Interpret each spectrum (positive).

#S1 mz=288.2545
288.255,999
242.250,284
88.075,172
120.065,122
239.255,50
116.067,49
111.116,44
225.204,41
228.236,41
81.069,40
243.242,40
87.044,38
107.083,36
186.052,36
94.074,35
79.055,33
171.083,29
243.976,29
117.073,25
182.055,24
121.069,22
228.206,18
C16H34NO3+; most likely C16H33NO3 as [M+H]+. No structure assigned. RT 3.5 min.

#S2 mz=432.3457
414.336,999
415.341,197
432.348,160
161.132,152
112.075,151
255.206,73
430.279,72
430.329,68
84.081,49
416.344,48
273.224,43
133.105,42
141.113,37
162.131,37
[M+H]+ of C27H45NO3; a weak lead is CC1CNC2C(C)C3C(CC4C5CCC6CC(O)CCC6(C)C5CCC43C)OC2(O)C1 or something close to it. Likely class: Steroids and steroid derivatives. RT 3.3 min.
Annotated peaks: m/z 84.081 C5H10N+; m/z 112.075 C6H10NO+; m/z 161.132 C12H17+; m/z 414.336 C27H44NO2+ loss of H2O; m/z 432.348 precursor
Candidates for C27H45NO3 [M+H]+, with the chance of each: 0.35 CC1CNC2C(C)C3C(CC4C5CCC6CC(O)CCC6(C)C5CCC43C)OC2(O)C1; 0.06 CC1CNC2(CC1O)OC1CC3C4CCC5CC(O)CCC5(C)C4CCC3(C)C1C2C; 0.03 Peimine, CC1CCC2N(C1)CC1C3CC4C(CC(O)C5CC(O)CCC54C)C3CCC1C2(C)O; 0.56 other

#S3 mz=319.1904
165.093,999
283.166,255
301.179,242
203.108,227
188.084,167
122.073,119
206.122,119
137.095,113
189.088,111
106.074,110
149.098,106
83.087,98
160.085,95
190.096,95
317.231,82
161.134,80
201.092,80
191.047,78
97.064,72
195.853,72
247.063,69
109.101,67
Ion formula C19H27O4+; adduct and structure open. A better scan would help confirm this. RT 3.3 min.

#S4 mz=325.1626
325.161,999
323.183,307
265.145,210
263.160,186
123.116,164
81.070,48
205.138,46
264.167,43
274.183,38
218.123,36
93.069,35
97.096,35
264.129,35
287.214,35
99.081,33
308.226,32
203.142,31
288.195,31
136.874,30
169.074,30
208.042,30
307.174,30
Ion formula probably C15H26NaO6+. RT 3.4 min.
Annotated peaks: m/z 81.070 C6H9+; m/z 93.069 C7H9+; m/z 123.116 C9H15+; m/z 203.142 C14H19O+ loss of CH7NaO5; m/z 263.160 C14H24NaO3+ loss of CH2O3; m/z 265.145 C15H21O4+ loss of H5NaO2; m/z 325.161 precursor

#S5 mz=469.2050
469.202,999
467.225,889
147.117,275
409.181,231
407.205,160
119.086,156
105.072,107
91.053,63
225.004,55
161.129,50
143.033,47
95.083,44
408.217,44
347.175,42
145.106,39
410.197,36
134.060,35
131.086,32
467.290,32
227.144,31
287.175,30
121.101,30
Ion formula C21H34NaO10+; adduct and structure open. A better scan would help confirm this. RT 3.3 min.

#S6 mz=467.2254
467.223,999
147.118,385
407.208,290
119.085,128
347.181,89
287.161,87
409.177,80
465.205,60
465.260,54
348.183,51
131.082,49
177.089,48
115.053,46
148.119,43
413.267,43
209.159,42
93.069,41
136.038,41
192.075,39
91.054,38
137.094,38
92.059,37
Ion formula probably C22H36NaO9+. A better scan would help confirm this. RT 3.3 min.
Annotated peaks: m/z 91.054 C7H7+; m/z 93.069 C7H9+; m/z 115.053 C9H7+; m/z 119.085 C9H11+; m/z 137.094 C7H14NaO+; m/z 147.118 C11H15+; m/z 177.089 C9H14NaO2+; m/z 287.161 C16H24NaO3+ loss of C6H12O6; m/z 347.181 C18H28NaO5+ loss of C4H8O4; m/z 407.208 C22H31O7+ loss of H5NaO2; m/z 467.223 precursor

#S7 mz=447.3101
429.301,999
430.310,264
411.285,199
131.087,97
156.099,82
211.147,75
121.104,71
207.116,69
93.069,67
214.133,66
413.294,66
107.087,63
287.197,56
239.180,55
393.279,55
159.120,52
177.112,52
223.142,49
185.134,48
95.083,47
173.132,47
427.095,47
Ion formula probably C27H43O5+. RT 3.5 min.
Annotated peaks: m/z 93.069 C7H9+; m/z 173.132 C13H17+; m/z 207.116 C16H15+; m/z 211.147 C16H19+; m/z 239.180 C18H23+; m/z 393.279 C27H37O2+ loss of 3 H2O; m/z 429.301 C27H41O4+ loss of H2O; m/z 430.310 C27H42O4+•
Candidates for C27H42O5 [M+H]+, with the chance of each: 0.07 CC(CCC(=O)O)C1CCC2(C)C3C(=O)CC4C(C)(C)C(O)CCC4(C)C3C(=O)CC12C; 0.06 CC1=C(CCC(C)CO)OC2CC3C4CCC5CC(O)C(O)CC5(C)C4CC(=O)C3(C)C12; 0.03 CC1CCC2(OC1)OC1CC3C4CCC5CC(O)CCC5(C)C4C(=O)C(O)C3(C)C1C2C; 0.84 other

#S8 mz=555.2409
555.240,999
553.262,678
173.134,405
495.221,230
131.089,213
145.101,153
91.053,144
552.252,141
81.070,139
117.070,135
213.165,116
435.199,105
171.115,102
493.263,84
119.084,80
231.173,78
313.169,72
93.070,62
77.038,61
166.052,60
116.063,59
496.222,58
Mass differences fit C2H4O2 to 495.221. Small ions: 145.101 C11H13+, 117.070 C9H9+, 93.070 C7H9+, 81.070 C6H9+. RT 3.4 min.

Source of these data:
Source: Homo sapiens
Mass spectrometer: maXis
Preparation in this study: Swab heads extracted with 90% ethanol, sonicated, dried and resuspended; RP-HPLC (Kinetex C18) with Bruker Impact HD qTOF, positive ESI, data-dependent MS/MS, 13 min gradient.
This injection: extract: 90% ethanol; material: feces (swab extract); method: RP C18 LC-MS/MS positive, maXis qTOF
Data set: AMG 500 antibiotics 09222016
